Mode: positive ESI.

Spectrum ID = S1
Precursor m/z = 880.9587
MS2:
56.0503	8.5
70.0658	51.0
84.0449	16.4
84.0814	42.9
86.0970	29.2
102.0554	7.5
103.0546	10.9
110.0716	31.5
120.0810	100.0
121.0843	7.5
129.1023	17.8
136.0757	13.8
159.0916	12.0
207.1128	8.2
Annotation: Fragments with one fitting formula: 120.0810 C8H10N+, 110.0716 C5H8N3+, 86.0970 C5H12N+, 84.0814 C5H10N+, 70.0658 C4H8N+. It comes off at 5.6 min.

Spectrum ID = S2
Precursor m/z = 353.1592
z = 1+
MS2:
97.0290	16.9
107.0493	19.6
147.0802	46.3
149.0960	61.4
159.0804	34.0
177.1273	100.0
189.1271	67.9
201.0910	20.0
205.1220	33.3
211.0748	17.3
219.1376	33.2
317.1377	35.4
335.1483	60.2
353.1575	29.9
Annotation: Mass differences fit C6H8O6 to 177.1273. Fragment formulas: 205.1220 C13H17O2+, 189.1271 C13H17O+, 177.1273 C12H17O+, 159.0804 C11H11O+, 149.0960 C10H13O+, 147.0802 C10H11O+. Ion formula probably C18H25O7+. It comes off at 5.7 min.

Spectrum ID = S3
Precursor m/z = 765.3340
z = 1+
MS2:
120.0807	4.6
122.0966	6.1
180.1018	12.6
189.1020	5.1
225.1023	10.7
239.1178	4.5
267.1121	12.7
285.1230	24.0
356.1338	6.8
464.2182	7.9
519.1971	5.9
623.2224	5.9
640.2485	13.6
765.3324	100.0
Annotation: Fragments with one fitting formula: 122.0966 C8H12N+, 120.0807 C8H10N+. It comes off at 5.4 min.

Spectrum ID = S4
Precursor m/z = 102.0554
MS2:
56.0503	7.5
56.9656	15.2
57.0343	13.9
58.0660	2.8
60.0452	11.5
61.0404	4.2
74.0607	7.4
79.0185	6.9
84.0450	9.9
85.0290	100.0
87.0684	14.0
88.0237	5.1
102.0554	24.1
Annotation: Mass differences fit NH3 to 85.0290, C2H2O to 60.0452, CH3NO to 57.0343. Main product ions: 85.0290 C4H5O2+, 84.0450 C4H6NO+, 74.0607 C3H8NO+, 60.0452 C2H6NO+, 57.0343 C3H5O+, 56.0503 C3H6N+. Ion C4H8NO2+, likely [M+H]+ of C4H7NO2; structure open. It comes off at 5.7 min.
Possible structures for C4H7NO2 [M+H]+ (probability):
  Acetoacetamide, CC(=O)CC(N)=O (0.27)
  something else (0.73)

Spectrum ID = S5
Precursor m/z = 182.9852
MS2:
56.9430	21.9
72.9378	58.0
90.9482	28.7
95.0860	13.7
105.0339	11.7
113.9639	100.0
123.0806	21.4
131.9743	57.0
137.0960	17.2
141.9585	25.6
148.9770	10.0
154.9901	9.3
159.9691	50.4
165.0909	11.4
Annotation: Reads as inorganic or metal-containing ion. A better scan would help confirm this. It comes off at 5.3 min.

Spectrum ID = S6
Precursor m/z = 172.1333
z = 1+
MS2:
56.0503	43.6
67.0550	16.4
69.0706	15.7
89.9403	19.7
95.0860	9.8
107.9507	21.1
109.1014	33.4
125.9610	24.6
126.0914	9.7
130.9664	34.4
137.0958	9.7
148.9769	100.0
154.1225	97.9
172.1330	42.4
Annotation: Mass differences fit H2O to 154.1225. Ion C9H18NO2+, likely [M+H]+ of C9H17NO2; structure open. It comes off at 5.2 min.
Possible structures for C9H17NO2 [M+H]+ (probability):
  gabapentin, NCC1(CC(=O)O)CCCCC1 (0.34)
  something else (0.66)

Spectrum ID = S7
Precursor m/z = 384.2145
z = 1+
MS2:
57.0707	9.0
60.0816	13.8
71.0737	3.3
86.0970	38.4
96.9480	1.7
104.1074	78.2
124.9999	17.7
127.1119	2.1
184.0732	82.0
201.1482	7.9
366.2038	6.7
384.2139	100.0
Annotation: Tentatively the lipid LPC 8:0 (C16H34NO7P, [M+H]+). It comes off at 5.8 min.

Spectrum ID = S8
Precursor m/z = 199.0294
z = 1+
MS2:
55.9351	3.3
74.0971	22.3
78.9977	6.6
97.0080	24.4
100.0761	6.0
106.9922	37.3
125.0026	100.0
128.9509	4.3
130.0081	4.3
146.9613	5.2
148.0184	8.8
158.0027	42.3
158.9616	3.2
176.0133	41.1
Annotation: Unknown. It comes off at 5.7 min.

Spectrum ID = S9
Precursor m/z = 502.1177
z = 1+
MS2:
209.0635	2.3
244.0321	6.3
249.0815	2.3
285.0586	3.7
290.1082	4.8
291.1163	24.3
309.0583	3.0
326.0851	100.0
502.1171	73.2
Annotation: [M+H]+ of C24H21ClFN3O6; best candidate, uncertain: Cc1n2c(c[n+]1C1OC(C(=O)[O-])C(O)C(O)C1O)CN=C(c1ccccc1F)c1cc(Cl)ccc1-2. Class: Benzodiazepines. It comes off at 5.5 min.
Possible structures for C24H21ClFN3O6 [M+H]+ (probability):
  Cc1n2c(c[n+]1C1OC(C(=O)[O-])C(O)C(O)C1O)CN=C(c1ccccc1F)c1cc(Cl)ccc1-2 (0.65)
  something else (0.35)

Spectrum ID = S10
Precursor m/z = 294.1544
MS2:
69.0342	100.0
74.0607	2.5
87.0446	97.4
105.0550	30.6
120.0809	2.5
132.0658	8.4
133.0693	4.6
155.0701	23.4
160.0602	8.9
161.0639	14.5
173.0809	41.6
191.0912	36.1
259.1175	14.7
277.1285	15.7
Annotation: Mass differences fit NH3 to 277.1285, H2O + NH3 to 259.1175. Assigned ions: 173.0809 C8H13O4+, 87.0446 C4H7O2+, 69.0342 C4H5O+. [M+NH4]+ of C12H20O7, probably 3R-[3R-(3R-Hydroxybutyryloxy)-butyryloxy)buteric acid, CC(O)CC(=O)OC(C)CC(=O)OC(C)CC(=O)O. It comes off at 5.6 min.
Possible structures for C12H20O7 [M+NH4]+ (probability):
  3R-[3R-(3R-Hydroxybutyryloxy)-butyryloxy)buteric acid, CC(O)CC(=O)OC(C)CC(=O)OC(C)CC(=O)O (0.71)
  2-[3-(4-hydroxybutanoyloxy)butanoyloxy]butanoic acid, CCC(OC(=O)CC(C)OC(=O)CCCO)C(=O)O (0.04)
  something else (0.25)

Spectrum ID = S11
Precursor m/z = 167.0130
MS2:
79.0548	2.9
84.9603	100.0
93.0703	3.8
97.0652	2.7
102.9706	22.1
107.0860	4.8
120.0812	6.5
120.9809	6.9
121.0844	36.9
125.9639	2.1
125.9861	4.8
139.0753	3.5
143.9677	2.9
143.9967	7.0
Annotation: Reads as inorganic or metal-containing ion. A better scan would help confirm this. It comes off at 5.4 min.

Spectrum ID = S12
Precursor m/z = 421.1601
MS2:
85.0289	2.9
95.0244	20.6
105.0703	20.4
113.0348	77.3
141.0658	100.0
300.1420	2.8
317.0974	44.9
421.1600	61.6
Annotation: Fragments: 141.0658 C6H9N2O2+, 113.0348 C4H5N2O2+, 105.0703 C8H9+, 95.0244 C4H3N2O+. Ion C20H25N2O8+, likely [M+H]+ of C20H24N2O8; structure open. It comes off at 5.3 min.

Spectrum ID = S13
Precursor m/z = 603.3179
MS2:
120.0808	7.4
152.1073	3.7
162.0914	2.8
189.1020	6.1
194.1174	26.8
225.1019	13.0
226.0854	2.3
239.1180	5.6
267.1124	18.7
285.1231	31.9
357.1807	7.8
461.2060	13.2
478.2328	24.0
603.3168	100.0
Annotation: Fragments with one fitting formula: 162.0914 C10H12NO+, 152.1073 C9H14NO+, 120.0808 C8H10N+. It comes off at 5.7 min.

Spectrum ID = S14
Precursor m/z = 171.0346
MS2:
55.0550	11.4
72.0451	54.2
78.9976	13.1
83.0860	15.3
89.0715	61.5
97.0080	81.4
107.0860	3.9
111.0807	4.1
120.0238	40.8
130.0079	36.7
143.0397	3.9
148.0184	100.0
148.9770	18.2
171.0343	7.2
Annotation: Not annotated. It comes off at 5.4 min.

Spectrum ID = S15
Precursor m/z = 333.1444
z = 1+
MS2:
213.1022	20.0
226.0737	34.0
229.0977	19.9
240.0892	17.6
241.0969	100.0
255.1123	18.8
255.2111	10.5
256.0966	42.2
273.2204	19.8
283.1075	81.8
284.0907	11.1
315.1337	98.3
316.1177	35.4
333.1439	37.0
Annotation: Ion C17H21N2O5+, likely [M+H]+ of C17H20N2O5; structure open. It comes off at 5.8 min.

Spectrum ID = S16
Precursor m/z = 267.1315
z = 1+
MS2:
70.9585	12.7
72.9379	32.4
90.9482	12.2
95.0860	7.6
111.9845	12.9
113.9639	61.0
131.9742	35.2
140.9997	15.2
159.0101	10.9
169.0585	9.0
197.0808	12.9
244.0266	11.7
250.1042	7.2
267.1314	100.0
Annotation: Fragments: 197.0808 C10H13O4+, 169.0585 C5H10N2NaO3+, 95.0860 C7H11+. Ion formula probably C11H20N2NaO4+. Much of the strong signal is not assigned to this ion. It comes off at 5.3 min.

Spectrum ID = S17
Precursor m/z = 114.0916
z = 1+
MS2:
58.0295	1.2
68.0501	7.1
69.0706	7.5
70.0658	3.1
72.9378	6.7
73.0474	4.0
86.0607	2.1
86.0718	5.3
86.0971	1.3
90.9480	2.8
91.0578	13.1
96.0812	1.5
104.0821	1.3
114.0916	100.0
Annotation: Mass differences fit H2O to 96.0812, C2H4 to 86.0607, CH3NO to 69.0706, C2H6O to 68.0501. Fragment formulas: 86.0607 C4H8NO+, 70.0658 C4H8N+, 69.0706 C5H9+, 68.0501 C4H6N+. Ion C6H12NO+, likely [M+H]+ of C6H11NO; structure open. It comes off at 5.3 min.

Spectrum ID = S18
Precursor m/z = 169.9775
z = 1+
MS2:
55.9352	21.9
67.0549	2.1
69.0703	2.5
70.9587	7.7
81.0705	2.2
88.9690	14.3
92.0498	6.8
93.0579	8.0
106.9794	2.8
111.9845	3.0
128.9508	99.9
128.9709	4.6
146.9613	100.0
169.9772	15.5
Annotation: Reads as inorganic or metal-containing ion. It comes off at 5.4 min.

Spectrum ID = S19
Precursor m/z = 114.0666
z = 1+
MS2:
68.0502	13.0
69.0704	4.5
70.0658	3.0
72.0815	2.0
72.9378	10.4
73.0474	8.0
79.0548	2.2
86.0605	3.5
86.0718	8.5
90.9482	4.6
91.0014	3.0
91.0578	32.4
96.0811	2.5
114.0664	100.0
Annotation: Mass differences fit CO to 86.0718. Ion formula probably C4H8N3O+. May be an in-source fragment. It comes off at 5.4 min.

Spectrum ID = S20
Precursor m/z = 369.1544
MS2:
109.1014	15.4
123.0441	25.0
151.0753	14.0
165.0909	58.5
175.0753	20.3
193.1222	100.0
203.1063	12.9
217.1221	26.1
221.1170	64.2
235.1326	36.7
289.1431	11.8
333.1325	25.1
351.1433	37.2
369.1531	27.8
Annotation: Mass differences fit C6H8O6 to 193.1222. Peaks explained: 235.1326 C14H19O3+, 221.1170 C13H17O3+, 217.1221 C14H17O2+, 193.1222 C12H17O2+, 165.0909 C10H13O2+, 123.0441 C7H7O2+. Ion formula probably C18H25O8+. It comes off at 5.4 min.

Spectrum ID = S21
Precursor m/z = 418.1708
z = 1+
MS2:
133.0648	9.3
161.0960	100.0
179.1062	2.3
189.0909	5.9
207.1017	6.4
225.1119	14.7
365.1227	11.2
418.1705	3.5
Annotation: Assigned ions: 225.1119 C12H17O4+, 207.1017 C12H15O3+, 189.0909 C12H13O2+, 161.0960 C11H13O+, 133.0648 C9H9O+. Ion C18H28NO10+, likely [M+NH4]+ of C18H24O10; structure open. It comes off at 5.4 min.

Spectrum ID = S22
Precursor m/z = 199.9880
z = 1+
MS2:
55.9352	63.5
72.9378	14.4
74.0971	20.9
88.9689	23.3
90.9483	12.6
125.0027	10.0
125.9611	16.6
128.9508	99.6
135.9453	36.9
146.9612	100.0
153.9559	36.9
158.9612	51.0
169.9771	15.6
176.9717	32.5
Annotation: Reads as inorganic or metal-containing ion. It comes off at 5.5 min.

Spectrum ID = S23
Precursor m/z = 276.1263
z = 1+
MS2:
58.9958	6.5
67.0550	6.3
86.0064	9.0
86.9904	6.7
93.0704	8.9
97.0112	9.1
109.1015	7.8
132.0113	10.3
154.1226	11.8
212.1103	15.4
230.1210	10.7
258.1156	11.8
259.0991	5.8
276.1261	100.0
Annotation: Mass differences fit CH2O2 to 230.1210, CH2O2 + H2O to 212.1103. Main product ions: 230.1210 C11H20NO2S+, 212.1103 C11H18NOS+, 154.1226 C9H16NO+, 132.0113 C4H6NO2S+. [M+H]+ of C12H21NO4S; best candidate, uncertain: 2-(7-carboxyheptyl)-1,3-thiazolidine-4-carboxylic acid, O=C(O)CCCCCCCC1NC(C(=O)O)CS1. It comes off at 5.3 min.
Possible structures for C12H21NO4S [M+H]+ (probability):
  2-(7-carboxyheptyl)-1,3-thiazolidine-4-carboxylic acid, O=C(O)CCCCCCCC1NC(C(=O)O)CS1 (0.68)
  something else (0.32)

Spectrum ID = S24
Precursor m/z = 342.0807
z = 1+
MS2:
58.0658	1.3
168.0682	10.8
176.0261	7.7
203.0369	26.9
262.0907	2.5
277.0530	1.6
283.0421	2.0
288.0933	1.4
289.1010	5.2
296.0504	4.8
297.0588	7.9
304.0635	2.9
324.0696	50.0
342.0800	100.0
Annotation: Peaks explained: 304.0635 C18H11ClN3+, 203.0369 C11H8ClN2+. [M+H]+ of C18H13ClFN3O, probably alpha-Hydroxymidazolam, OCc1ncc2n1-c1ccc(Cl)cc1C(c1ccccc1F)=NC2. It comes off at 5.6 min.

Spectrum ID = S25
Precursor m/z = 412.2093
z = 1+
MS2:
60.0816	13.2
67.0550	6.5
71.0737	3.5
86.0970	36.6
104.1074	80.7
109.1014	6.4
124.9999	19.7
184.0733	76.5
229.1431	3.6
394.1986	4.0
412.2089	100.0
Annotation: Assigned ions: 184.0733 C5H15NO4P+, 104.1074 C5H14NO+. Tentatively the lipid LPC 9:1;O (C17H34NO8P, [M+H]+). It comes off at 5.3 min.

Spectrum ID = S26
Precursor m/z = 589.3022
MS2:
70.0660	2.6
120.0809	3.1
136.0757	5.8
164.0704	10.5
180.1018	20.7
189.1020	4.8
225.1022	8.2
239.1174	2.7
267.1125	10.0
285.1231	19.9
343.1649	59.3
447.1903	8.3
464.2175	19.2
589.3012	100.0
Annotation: Fragment formulas: 180.1018 C10H14NO2+, 164.0704 C9H10NO2+. Ion formula probably C33H41N4O6+. It comes off at 5.5 min.

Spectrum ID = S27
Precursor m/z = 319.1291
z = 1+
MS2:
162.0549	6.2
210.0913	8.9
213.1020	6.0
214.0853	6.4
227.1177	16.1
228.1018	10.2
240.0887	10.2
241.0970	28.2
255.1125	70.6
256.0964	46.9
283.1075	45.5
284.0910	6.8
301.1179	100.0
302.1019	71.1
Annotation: Assigned ions: 241.0970 C14H13N2O2+, 228.1018 C14H14NO2+, 227.1177 C14H15N2O+. Composition C16H19N2O5+; not identified further. It comes off at 5.5 min.

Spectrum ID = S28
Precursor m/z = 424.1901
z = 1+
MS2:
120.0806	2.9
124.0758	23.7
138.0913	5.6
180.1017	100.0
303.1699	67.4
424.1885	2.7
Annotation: Fragments with one fitting formula: 138.0913 C8H12NO+, 124.0758 C7H10NO+. It comes off at 5.4 min.

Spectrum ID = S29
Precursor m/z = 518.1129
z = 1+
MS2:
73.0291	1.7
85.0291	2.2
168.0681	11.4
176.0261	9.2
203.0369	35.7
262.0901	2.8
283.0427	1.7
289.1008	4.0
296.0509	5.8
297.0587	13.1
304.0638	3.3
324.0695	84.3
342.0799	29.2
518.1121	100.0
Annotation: Assigned ions: 342.0799 C21H13ClN3+, 203.0369 C11H8ClN2+, 168.0681 C5H11FNO4+. [M+H]+ of C24H21ClFN3O7; a weak lead is 1-hydroxymidazolam beta-glucuronide, O=C(O)C1OC(OCc2ncc3n2-c2ccc(Cl)cc2C(c2ccccc2F)=NC3)C(O)C(O)C1O or something close to it. Class: Benzodiazepines. It comes off at 5.4 min.
Possible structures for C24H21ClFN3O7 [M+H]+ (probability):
  1-hydroxymidazolam beta-glucuronide, O=C(O)C1OC(OCc2ncc3n2-c2ccc(Cl)cc2C(c2ccccc2F)=NC3)C(O)C(O)C1O (0.62)
  O=C(O)C1OC(OCc2cnc3n2-c2ccc(Cl)cc2C(c2ccccc2F)=NC3)C(O)C(O)C1O (0.08)
  4-hydroxymidazolam beta-glucuronide, Cc1ncc2n1-c1ccc(Cl)cc1C(c1ccccc1F)=NC2OC1OC(C(=O)O)C(O)C(O)C1O (0.07)
  something else (0.23)

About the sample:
Species: Homo sapiens
Study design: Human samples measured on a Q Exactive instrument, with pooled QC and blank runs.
Run details: method: Q Exactive
Study: data grenoble-08-06-2020-blabla
